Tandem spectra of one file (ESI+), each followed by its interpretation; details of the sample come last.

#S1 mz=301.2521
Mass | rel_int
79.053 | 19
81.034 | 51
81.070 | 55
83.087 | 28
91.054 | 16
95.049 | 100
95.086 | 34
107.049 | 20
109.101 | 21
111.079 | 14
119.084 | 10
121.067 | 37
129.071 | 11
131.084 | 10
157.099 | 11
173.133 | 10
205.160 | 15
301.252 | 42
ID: Ion formula probably C21H33O+. (p = 0.80). Eluted at 5.6 min.
Peaks: 79.053: C6H7+ | 81.034: C5H5O+ | 81.070: C6H9+ | 91.054: C7H7+ | 95.049: C6H7O+ | 95.086: C7H11+ | 107.049: C7H7O+ | 109.101: C8H13+ | 131.084: C10H11+ | 301.252: C21H33O+ precursor

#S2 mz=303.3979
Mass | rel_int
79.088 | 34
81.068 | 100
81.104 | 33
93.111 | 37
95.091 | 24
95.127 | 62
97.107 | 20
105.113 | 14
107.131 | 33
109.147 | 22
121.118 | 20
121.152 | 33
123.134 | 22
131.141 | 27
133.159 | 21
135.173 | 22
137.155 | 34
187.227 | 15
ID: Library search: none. No confident formula. Eluted at 5.9 min.

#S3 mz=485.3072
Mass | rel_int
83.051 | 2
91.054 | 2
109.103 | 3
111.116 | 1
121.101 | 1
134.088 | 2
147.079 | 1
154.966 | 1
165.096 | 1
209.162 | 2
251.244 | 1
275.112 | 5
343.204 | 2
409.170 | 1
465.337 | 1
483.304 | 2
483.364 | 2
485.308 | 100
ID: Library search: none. No confident formula. Small ions: 121.101 C9H13+, 111.116 C8H15+, 91.054 C7H7+. Commonly read as 91.054 (benzyl or tropylium), though other structures fit. Eluted at 5.3 min.

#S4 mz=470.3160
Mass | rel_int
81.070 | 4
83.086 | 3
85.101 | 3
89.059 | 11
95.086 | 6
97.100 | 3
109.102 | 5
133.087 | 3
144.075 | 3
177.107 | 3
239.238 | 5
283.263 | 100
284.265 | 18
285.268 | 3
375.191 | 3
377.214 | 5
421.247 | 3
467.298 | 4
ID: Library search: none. No confident formula. Small ions: 109.102 C8H13+, 95.086 C7H11+, 89.059 C4H9O2+. Eluted at 5.4 min.

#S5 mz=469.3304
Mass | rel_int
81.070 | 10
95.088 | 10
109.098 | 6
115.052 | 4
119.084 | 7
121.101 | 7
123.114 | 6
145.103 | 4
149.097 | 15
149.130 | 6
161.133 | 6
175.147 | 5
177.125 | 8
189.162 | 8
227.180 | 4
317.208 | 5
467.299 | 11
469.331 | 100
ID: The ion is C30H45O4+. Eluted at 5.0 min.

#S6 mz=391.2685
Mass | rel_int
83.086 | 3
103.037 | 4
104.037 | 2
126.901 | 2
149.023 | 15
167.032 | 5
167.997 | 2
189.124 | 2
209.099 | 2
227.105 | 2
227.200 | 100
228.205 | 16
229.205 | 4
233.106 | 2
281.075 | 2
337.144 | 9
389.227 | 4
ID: Ion formula probably C20H39O7+. (p = 0.80). Eluted at 4.7 min.
Ranked candidates for C20H38O7 [M+H]+: 0.21 2-[2-[2-(2-dodecanoyloxyethoxy)ethoxy]ethoxy]acetic acid, CCCCCCCCCCCC(=O)OCCOCCOCCOCC(=O)O | 0.04 CCCCCCCCCCCC(CC(=O)O)OC1OC(C)C(O)C(O)C1O | 0.75 none of these
Peaks: 149.023: C8H5O3+ | 227.200: C14H27O2+

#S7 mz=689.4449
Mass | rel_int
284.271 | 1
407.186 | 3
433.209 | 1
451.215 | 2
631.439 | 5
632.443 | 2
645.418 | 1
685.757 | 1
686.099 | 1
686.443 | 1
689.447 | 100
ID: [M+Na]+ of C34H66O12; probably CCCCCCCCCCCCCCCC(=O)OCCOCCOCCOCCOCCOCCOCCOCCOCC(=O)O or a near isomer. (p = 0.72). Eluted at 5.6 min.
Ranked candidates for C34H66O12 [M+Na]+: 0.72 CCCCCCCCCCCCCCCC(=O)OCCOCCOCCOCCOCCOCCOCCOCCOCC(=O)O | 0.28 none of these
Peaks: 407.186: C16H32NaO10+ | 689.447: C34H66NaO12+ precursor

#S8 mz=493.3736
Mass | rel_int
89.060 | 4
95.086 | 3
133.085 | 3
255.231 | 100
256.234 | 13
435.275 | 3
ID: [M+H]+ of C26H52O8; a weak lead is CCCCCCCCCCCCCC(=O)OCCOCCOCCOCCOCCOCCO or something close to it. (p = 0.68). Eluted at 5.2 min.
Ranked candidates for C26H52O8 [M+H]+: 0.68 CCCCCCCCCCCCCC(=O)OCCOCCOCCOCCOCCOCCO | 0.32 none of these
Peaks: 255.231: C16H31O2+

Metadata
Sample origin: Homo sapiens
Acquired on: maXis
Preparation in this study: Fecal samples extracted with ethanol; C18 reversed-phase UPLC on a Bruker maXis Impact, positive-mode LC-MS/MS.
Study design: Fecal samples from American Gut Project participants, a subset chosen for high or low plant consumption.
Sample metadata: material: feces; extract: ethanol; method: C18 RP-UPLC, Bruker maXis Impact, positive mode
Project: AGP high/low plant consumption subset
Tags: fecal, human
